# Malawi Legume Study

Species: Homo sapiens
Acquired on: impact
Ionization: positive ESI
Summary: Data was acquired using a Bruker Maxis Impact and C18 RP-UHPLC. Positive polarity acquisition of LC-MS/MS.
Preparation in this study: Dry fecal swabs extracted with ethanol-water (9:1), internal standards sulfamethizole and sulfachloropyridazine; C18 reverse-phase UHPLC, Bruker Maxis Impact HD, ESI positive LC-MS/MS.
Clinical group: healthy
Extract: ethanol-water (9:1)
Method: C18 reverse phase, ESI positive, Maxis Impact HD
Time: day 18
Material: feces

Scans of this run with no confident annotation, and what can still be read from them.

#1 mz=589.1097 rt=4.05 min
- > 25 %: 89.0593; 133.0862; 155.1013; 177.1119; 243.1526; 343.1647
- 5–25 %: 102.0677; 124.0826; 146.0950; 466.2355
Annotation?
By mass alone: 89.0593 C4H9O2+.

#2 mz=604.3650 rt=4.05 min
- > 25 %: 80.0546; 89.0598 [C4H9O2+]; 124.0821; 133.0874; 166.0894; 177.1130 [C8H17O4+]; 243.1500
- 5–25 %: 102.0670; 210.1214; 221.1404
Annotation?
Best ion formula, uncertain: C30H54NO11+. A better scan would help confirm this. (p = 0.69)

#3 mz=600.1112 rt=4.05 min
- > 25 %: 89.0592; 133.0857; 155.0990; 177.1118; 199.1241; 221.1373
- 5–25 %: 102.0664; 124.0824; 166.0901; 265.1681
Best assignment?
By mass alone: 89.0592 C4H9O2+.

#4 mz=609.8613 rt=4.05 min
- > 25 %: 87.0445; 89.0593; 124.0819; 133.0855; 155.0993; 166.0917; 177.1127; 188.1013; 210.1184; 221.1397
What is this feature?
By mass alone: 89.0593 C4H9O2+, 87.0445 C4H7O2+.

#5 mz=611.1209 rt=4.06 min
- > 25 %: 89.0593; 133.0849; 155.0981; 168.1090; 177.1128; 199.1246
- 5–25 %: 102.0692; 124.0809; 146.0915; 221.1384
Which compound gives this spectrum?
By mass alone: 146.0915 C5H12N3O2+, 89.0593 C4H9O2+.

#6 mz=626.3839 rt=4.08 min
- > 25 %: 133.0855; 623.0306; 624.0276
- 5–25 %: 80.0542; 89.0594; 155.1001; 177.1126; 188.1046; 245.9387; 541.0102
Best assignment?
By mass alone: 89.0594 C4H9O2+.

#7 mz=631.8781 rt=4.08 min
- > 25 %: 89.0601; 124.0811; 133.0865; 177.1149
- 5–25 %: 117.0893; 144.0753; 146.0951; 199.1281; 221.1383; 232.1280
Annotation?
By mass alone: 89.0601 C4H9O2+.

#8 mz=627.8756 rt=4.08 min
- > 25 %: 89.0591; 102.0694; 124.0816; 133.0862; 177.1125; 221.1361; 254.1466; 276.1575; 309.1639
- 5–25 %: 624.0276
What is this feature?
By mass alone: 89.0591 C4H9O2+.

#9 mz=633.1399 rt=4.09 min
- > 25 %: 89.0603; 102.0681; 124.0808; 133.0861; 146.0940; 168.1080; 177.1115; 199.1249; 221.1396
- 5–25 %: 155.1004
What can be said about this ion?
By mass alone: 89.0603 C4H9O2+.

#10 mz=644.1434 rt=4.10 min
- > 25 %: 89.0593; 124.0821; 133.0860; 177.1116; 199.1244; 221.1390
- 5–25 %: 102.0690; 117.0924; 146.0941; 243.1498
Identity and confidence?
By mass alone: 89.0593 C4H9O2+.

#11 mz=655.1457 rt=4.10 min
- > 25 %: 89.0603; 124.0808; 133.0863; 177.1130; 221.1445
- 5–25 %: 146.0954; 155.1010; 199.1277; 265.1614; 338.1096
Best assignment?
By mass alone: 89.0603 C4H9O2+.

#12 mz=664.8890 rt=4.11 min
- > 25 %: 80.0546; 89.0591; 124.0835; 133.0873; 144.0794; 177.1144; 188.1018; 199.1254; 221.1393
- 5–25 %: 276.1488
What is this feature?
By mass alone: 89.0591 C4H9O2+.

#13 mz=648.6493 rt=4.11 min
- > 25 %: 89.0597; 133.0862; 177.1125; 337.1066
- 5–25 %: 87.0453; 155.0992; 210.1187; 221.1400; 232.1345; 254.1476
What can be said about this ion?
By mass alone: 89.0597 C4H9O2+, 87.0453 C4H7O2+.

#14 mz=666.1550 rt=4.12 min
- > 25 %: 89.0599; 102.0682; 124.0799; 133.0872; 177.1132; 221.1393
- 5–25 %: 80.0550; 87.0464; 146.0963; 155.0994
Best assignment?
By mass alone: 146.0963 C10H12N+, 89.0599 C4H9O2+.

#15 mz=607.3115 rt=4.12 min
- > 25 %: 148.0746; 166.0858 [C9H12NO2+]; 291.1707 [C16H23N2O3+]; 292.1729; 607.3126 [C33H43N4O7+ precursor]
- 5–25 %: 133.0853; 357.1514 [C24H21O3+]; 481.2106; 482.2215; 587.2800
Best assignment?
Likely formula C33H42N4O7 ([M+H]+, ion C33H43N4O7+). Likely class: Tetrapyrroles and derivatives. (p = 0.71)

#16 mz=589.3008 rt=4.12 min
- > 25 %: 343.1650 [C19H23N2O4+]; 346.1999; 392.2025 [C28H26NO+ loss of C5H15N3O5]; 464.2208; 465.2201 [C30H29N2O3+ loss of C3H12N2O3]; 466.2366; 589.3016 [C33H41N4O6+ precursor]
- 5–25 %: 333.1867 [C23H25O2+]; 406.2153; 421.2296 [C29H29N2O+ loss of C4H12N2O5]
What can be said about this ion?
Best ion formula, uncertain: C33H41N4O6+. (p = 0.58).
Ranked candidates for C33H40N4O6 [M+H]+: C=CC1=C(C)C(CC2=NC(=Cc3[nH]c(CC4NC(=O)C(C)=C4CC)c(C)c3CCC(=O)O)C(CCC(=O)O)=C2C)NC1=O, p=0.39; not listed, p=0.61

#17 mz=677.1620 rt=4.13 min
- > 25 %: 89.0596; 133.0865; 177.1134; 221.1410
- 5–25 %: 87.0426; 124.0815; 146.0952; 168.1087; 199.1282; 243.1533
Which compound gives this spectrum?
By mass alone: 89.0596 C4H9O2+.

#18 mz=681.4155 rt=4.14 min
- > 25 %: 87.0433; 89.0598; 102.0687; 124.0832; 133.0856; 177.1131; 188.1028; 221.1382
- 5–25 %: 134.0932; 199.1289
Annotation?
By mass alone: 89.0598 C4H9O2+, 87.0433 C4H7O2+.

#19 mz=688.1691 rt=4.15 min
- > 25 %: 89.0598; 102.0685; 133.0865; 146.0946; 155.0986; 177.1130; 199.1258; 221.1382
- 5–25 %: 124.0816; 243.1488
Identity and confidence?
By mass alone: 89.0598 C4H9O2+.

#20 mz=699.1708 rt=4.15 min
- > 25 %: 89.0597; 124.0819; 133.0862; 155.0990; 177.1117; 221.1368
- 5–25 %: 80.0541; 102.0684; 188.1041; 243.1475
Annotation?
By mass alone: 89.0597 C4H9O2+.

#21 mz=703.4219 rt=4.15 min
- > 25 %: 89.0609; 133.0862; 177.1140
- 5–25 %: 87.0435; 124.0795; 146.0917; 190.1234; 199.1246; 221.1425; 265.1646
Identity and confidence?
By mass alone: 146.0917 C5H12N3O2+, 89.0609 C4H9O2+, 87.0435 C4H7O2+.

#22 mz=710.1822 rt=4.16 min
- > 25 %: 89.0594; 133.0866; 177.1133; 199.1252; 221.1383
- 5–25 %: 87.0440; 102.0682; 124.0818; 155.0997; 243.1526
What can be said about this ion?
By mass alone: 89.0594 C4H9O2+, 87.0440 C4H7O2+.

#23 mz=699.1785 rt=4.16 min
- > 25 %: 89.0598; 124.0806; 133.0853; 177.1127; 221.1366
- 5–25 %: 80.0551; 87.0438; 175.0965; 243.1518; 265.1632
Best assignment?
By mass alone: 89.0598 C4H9O2+, 87.0438 C4H7O2+.

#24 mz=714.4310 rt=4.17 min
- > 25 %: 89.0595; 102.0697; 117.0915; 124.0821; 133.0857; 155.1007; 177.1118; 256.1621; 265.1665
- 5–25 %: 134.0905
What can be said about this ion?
By mass alone: 89.0595 C4H9O2+.

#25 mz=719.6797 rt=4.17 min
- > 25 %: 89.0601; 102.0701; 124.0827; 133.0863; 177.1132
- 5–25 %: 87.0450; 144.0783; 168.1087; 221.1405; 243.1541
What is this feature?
By mass alone: 89.0601 C4H9O2+, 87.0450 C4H7O2+.

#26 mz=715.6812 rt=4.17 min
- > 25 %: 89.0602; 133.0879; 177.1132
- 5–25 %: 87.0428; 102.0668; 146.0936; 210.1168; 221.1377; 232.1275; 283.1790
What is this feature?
By mass alone: 89.0602 C4H9O2+, 87.0428 C4H7O2+.

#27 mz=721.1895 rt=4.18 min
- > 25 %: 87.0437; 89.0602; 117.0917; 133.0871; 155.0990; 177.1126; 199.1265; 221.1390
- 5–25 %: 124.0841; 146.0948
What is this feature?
By mass alone: 117.0917 C6H13O2+, 89.0602 C4H9O2+, 87.0437 C4H7O2+.

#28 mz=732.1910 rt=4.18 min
- > 25 %: 80.0551; 89.0595 [C4H9O2+]; 102.0687; 124.0793; 133.0860 [C6H13O3+]; 177.1124 [C8H17O4+]; 199.1274; 221.1382; 243.1524
- 5–25 %: 175.0968 [C8H15O4+]
Identity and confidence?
Best ion formula, uncertain: C37H34NO15+. A better scan would help confirm this. (p = 0.74)

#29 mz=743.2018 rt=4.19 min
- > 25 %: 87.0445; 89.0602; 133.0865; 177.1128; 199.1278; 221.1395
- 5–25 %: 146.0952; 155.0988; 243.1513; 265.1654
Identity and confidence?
By mass alone: 89.0602 C4H9O2+, 87.0445 C4H7O2+.

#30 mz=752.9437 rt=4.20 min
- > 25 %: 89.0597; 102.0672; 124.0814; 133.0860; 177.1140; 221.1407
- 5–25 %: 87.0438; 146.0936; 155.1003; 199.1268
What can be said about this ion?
By mass alone: 89.0597 C4H9O2+, 87.0438 C4H7O2+.
